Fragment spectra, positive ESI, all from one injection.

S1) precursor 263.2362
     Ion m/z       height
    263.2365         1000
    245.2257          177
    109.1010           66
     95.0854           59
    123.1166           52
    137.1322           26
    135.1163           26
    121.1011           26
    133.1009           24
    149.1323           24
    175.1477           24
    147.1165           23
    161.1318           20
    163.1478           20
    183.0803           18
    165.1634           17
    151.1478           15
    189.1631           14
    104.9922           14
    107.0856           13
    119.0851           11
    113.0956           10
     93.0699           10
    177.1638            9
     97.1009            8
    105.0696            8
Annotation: Probably FA 18:2, C18H32O2, as [M+H-H2O]+. Observed at 16.8 min.
Annotated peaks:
  93.0699 = C7H9+
  95.0854 = C7H11+
  97.1009 = C7H13+
  105.0696 = C8H9+
  107.0856 = C8H11+
  109.1010 = C8H13+
  113.0956 = C7H13O+
  119.0851 = C9H11+
  121.1011 = C9H13+
  123.1166 = C9H15+
  133.1009 = C10H13+
  135.1163 = C10H15+
  137.1322 = C10H17+
  147.1165 = C11H15+
  149.1323 = C11H17+
  151.1478 = C11H19+
  161.1318 = C12H17+
  163.1478 = C12H19+
  165.1634 = C12H21+ (loss of C6H10O)
  175.1477 = C13H19+ (loss of C5H12O)
  177.1638 = C13H21+ (loss of C5H10O)
  189.1631 = C14H21+ (loss of C4H10O)
  245.2257 = C18H29+ (loss of H2O)
  263.2365 = C18H31O+ precursor

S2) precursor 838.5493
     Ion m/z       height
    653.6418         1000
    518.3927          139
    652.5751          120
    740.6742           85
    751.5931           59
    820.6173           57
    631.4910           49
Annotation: Ion formula probably C46H79NO10P+. What was isolated is the M+2 isotope of that ion. Observed at 17.2 min.

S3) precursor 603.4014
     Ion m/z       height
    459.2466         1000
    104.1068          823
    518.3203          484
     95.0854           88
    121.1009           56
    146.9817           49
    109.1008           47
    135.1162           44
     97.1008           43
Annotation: Small ions: 121.1009 C9H13+, 104.1068 C5H14NO+, 95.0854 C7H11+. Possible markers: 104.1068 (choline). Observed at 17.9 min.

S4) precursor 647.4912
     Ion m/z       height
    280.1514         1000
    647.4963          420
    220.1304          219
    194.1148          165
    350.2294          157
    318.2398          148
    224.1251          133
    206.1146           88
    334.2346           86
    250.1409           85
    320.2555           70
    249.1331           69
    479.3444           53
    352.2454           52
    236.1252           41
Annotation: Ion formula probably C36H68N2NaO6+. A better scan would help confirm this. Observed at 21.1 min.
Annotated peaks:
  194.1148 = C9H17NNaO2+
  206.1146 = C10H17NNaO2+
  220.1304 = C11H19NNaO2+
  224.1251 = C10H19NNaO3+
  236.1252 = C11H19NNaO3+
  249.1331 = C11H21O6+
  250.1409 = C12H21NNaO3+
  280.1514 = C13H23NNaO4+
  318.2398 = C18H33NNaO2+
  320.2555 = C18H35NNaO2+
  334.2346 = C18H33NNaO3+
  350.2294 = C18H33NNaO4+
  352.2454 = C18H35NNaO4+
  479.3444 = C25H48N2NaO5+
  647.4963 = C36H68N2NaO6+ precursor

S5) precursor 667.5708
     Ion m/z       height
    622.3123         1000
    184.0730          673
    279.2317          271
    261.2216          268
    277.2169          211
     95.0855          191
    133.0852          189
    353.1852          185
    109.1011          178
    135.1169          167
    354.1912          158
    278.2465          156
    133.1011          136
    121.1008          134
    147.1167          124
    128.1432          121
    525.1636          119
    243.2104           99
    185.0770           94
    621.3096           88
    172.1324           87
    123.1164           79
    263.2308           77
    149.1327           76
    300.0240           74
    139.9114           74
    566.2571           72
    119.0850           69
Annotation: Small ions: 149.1327 C11H17+, 147.1167 C11H15+, 135.1169 C10H15+, 133.1011 C10H13+, 128.1432 C8H18N+, 123.1164 C9H15+, 121.1008 C9H13+, 119.0850 C9H11+, 109.1011 C8H13+, 95.0855 C7H11+. Observed at 22.7 min.

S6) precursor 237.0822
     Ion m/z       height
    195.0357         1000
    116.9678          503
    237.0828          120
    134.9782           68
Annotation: Likely calcium adduct ion: CaC8H21O3S+. Observed at 27.7 min.

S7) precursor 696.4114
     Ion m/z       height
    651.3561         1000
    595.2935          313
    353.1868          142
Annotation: Candidate ion formulas, none certain: C37H62NO9S+, score 0.52. If C37H62NO9S+: assigned ions: 651.3561 C35H55O9S+, 595.2935 C31H47O9S+. Losses from the precursor: C2H7N to 651.3561. Observed at 28.1 min.

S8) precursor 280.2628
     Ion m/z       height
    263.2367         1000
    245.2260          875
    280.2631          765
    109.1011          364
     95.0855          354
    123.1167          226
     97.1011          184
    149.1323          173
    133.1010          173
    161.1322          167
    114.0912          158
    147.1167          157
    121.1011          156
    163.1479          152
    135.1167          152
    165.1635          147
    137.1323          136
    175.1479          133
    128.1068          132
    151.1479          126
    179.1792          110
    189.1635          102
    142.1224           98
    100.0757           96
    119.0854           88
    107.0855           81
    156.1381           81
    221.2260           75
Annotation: Likely formula C18H33NO ([M+H]+, ion C18H34NO+). Observed at 29.0 min.
Annotated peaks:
  95.0855 = C7H11+
  97.1011 = C7H13+
  100.0757 = C5H10NO+
  107.0855 = C8H11+
  109.1011 = C8H13+
  114.0912 = C6H12NO+
  119.0854 = C9H11+
  121.1011 = C9H13+
  123.1167 = C9H15+
  128.1068 = C7H14NO+
  133.1010 = C10H13+
  135.1167 = C10H15+
  137.1323 = C10H17+
  142.1224 = C8H16NO+
  147.1167 = C11H15+
  149.1323 = C11H17+
  151.1479 = C11H19+
  156.1381 = C9H18NO+
  163.1479 = C12H19+
  165.1635 = C12H21+
  179.1792 = C13H23+
  221.2260 = C16H29+ (loss of C2H5NO)
  245.2260 = C18H29+ (loss of H2O + NH3)
  263.2367 = C18H31O+ (loss of NH3)
  280.2631 = C18H34NO+ precursor

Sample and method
Organism or sample type: Mus musculus
Acquired on: LTQ Orbitrap Velos
Sample metadata: treatment: mock (PBS); strain: C57BL/6J; extract: MPLEx chloroform/methanol, lipid phase; material: brain cortex; method: LC-MS/MS lipidomics, positive mode, C18 150 mm; time: 6 days
Study: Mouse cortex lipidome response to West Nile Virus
